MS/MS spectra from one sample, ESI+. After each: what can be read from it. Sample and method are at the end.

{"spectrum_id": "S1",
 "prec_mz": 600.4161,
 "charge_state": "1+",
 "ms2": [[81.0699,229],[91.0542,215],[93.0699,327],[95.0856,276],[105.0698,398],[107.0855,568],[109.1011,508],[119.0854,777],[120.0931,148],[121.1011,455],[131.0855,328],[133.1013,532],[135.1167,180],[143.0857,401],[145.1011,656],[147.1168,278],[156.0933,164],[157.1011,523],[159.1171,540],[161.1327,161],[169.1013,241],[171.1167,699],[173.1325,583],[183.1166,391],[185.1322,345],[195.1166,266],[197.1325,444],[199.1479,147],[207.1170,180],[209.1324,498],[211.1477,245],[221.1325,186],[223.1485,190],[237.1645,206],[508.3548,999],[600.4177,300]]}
By mass alone: 173.1325 C13H17+, 171.1167 C13H15+, 159.1171 C12H15+, 157.1011 C12H13+, 145.1011 C11H13+, 133.1013 C10H13+, 119.0854 C9H11+, 107.0855 C8H11+. No confident formula. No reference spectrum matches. RT = 419 s

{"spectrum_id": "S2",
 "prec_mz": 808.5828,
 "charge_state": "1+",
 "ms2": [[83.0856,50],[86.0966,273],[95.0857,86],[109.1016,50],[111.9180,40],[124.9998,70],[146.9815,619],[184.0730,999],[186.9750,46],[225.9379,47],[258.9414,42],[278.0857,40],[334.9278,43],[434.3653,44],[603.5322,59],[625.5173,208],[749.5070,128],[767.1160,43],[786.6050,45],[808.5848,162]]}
Losses from the precursor: C3H9N to 749.5070. Tentative composition C44H84NNaO8P+. RT = 426 s

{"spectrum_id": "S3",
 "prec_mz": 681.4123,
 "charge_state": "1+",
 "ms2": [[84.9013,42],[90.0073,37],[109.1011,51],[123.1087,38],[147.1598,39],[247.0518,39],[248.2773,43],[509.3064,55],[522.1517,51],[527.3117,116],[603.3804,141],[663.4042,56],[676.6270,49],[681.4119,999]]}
Peaks explained: 663.4042 C42H56NaO5+, 603.3804 C40H52NaO3+, 527.3117 C33H44NaO4+, 509.3064 C35H41O3+. Tentative composition C42H58NaO6+. RT = 428 s

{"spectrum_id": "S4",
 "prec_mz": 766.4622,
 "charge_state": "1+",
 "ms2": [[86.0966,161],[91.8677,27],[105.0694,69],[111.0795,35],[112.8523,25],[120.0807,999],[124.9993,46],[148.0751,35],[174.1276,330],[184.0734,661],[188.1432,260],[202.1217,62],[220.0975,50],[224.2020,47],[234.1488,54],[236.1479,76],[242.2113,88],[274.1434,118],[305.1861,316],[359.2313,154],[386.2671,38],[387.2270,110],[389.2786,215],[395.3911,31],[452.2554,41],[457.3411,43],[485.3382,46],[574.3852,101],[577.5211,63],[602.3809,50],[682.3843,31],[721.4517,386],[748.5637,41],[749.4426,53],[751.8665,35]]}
By mass alone: 174.1276 C12H16N+, 120.0807 C8H10N+, 105.0694 C8H9+, 86.0966 C5H12N+. No confident formula. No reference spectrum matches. RT = 429 s

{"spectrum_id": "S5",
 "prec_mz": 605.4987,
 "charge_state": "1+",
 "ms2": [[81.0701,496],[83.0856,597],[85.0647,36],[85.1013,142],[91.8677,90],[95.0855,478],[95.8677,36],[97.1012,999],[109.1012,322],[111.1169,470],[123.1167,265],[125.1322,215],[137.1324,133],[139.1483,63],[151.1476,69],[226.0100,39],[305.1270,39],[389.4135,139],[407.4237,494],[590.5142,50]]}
[M+H]+ of C34H68O8; a weak lead is CC(O)CCCCCCCCCCCCCCCCCCCCCCCC(O)CCOC1OC(CO)C(O)C(O)C1O or something close to it. RT = 429 s.
Possible structures for C34H68O8 [M+H]+ (probability): CC(O)CCCCCCCCCCCCCCCCCCCCCCCC(O)CCOC1OC(CO)C(O)C(O)C1O (65%); CC(CCCCCCCCCCCCCCCCCCCCCCCC(O)CCO)OC1OC(CO)C(O)C(O)C1O (in silico) (3%); not listed (32%)

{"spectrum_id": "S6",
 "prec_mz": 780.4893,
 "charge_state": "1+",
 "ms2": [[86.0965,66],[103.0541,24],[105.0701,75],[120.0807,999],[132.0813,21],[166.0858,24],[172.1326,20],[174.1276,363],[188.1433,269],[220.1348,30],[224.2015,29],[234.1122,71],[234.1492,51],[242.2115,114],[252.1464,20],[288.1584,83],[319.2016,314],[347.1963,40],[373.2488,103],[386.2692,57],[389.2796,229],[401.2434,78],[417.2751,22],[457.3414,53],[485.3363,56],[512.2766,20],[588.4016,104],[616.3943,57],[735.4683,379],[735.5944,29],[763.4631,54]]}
Losses from the precursor: CH3NO to 735.4683. C43H66N5O8+; most likely C43H62N4O8 as [M+NH4]+. No structure assigned. RT = 443 s

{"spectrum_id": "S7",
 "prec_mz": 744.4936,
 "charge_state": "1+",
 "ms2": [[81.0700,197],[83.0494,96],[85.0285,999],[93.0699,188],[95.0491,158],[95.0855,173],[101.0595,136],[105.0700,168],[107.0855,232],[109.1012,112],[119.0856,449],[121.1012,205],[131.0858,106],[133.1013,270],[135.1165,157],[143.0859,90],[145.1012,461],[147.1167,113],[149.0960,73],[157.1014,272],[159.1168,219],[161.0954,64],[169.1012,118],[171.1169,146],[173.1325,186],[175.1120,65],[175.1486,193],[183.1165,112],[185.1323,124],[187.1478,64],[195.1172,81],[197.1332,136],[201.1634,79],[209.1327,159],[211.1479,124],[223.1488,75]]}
By mass alone: 159.1168 C12H15+, 157.1014 C12H13+, 145.1012 C11H13+, 133.1013 C10H13+, 121.1012 C9H13+, 119.0856 C9H11+, 107.0855 C8H11+, 85.0285 C4H5O2+. No confident formula. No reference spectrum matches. RT = 450 s

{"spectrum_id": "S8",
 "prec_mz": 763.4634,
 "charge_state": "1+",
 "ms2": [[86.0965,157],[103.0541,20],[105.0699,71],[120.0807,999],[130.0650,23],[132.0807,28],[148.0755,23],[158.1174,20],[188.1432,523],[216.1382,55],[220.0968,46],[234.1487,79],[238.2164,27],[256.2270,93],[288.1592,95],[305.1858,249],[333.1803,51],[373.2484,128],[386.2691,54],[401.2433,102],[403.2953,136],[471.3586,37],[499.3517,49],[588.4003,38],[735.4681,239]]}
Losses from the precursor: CO to 735.4681. C43H63N4O8+; most likely C43H62N4O8 as [M+H]+. No structure assigned. RT = 451 s

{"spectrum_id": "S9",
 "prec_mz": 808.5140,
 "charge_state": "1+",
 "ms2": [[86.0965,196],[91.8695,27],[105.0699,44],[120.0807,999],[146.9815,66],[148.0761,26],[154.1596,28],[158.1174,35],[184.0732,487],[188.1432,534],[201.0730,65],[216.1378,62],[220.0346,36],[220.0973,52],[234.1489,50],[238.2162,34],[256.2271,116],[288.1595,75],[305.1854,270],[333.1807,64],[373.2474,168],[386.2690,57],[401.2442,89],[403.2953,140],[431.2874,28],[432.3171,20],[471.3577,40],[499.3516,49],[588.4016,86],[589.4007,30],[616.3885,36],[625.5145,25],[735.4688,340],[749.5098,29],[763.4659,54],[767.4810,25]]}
Tentatively the lipid PS 38:6 (C44H74NO10P, [M+H]+). A better scan would help confirm this. RT = 451 s

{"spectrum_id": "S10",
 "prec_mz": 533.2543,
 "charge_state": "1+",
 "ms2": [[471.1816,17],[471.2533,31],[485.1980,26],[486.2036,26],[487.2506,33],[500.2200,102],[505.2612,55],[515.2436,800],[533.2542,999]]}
Losses from the precursor: H2O to 515.2436. C33H33N4O3+; most likely C33H32N4O3 as [M+H]+. No structure assigned. RT = 454 s

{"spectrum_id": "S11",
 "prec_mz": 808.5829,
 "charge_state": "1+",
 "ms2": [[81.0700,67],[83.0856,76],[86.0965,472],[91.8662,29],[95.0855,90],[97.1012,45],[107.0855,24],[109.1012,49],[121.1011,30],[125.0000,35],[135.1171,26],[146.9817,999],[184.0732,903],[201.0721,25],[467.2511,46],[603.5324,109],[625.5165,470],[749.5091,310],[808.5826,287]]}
Losses from the precursor: C3H9N to 749.5091. Fragments: 146.9817 C2H5NaO4P+, 86.0965 C5H12N+. Tentative composition C44H84NNaO8P+. RT = 455 s

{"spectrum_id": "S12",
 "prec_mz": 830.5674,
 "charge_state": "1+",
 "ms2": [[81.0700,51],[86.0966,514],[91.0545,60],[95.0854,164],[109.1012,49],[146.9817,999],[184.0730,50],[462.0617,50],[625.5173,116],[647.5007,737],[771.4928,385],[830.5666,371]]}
Losses from the precursor: C3H9N to 771.4928. C46H82NNaO8P+; most likely C46H82NO8P as [M+Na]+. No structure assigned. RT = 455 s

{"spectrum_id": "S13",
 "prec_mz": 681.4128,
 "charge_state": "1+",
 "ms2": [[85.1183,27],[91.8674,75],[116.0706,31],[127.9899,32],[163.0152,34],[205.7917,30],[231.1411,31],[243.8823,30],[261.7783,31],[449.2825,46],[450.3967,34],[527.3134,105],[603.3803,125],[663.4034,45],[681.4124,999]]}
Losses from the precursor: H2O to 663.4034. Tentative composition C42H58NaO6+. RT = 458 s

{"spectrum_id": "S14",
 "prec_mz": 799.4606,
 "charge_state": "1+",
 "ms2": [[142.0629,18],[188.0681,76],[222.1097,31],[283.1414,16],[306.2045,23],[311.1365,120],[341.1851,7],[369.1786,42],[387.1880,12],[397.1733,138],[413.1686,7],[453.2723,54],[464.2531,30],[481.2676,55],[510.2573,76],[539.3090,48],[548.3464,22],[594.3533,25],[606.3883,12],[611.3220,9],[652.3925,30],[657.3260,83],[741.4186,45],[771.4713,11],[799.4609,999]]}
C44H64N4NaO8+; most likely C44H64N4O8 as [M+Na]+. No structure assigned. This ion alone may not settle the call. RT = 464 s

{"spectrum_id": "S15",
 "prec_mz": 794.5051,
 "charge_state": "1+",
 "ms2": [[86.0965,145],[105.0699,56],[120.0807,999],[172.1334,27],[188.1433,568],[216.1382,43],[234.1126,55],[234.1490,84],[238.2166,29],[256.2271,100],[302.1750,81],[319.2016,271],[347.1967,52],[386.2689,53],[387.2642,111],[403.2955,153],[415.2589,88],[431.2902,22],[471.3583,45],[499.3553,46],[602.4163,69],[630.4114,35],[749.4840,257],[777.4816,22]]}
Losses from the precursor: CH3NO to 749.4840. C44H68N5O8+; most likely C44H64N4O8 as [M+NH4]+. No structure assigned. RT = 465 s

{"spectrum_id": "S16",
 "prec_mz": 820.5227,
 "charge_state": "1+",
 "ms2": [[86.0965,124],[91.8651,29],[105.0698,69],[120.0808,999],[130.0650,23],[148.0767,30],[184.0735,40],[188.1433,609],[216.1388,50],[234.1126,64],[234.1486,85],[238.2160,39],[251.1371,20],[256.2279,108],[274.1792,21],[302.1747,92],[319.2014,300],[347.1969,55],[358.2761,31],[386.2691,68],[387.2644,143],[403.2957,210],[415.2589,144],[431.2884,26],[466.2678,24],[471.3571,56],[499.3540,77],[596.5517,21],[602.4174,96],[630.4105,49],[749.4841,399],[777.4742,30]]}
Tentative composition C42H81KNNaO8P+. This ion alone may not settle the call. RT = 466 s

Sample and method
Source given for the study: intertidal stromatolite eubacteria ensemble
Instrument: Q Exactive
Preparation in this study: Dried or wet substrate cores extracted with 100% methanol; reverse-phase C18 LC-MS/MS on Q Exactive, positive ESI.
Core depth: middle
Time: day 2
Setting: Middle of pool
Material: stromatolite substrate core
Extract: methanol (100%)
Method: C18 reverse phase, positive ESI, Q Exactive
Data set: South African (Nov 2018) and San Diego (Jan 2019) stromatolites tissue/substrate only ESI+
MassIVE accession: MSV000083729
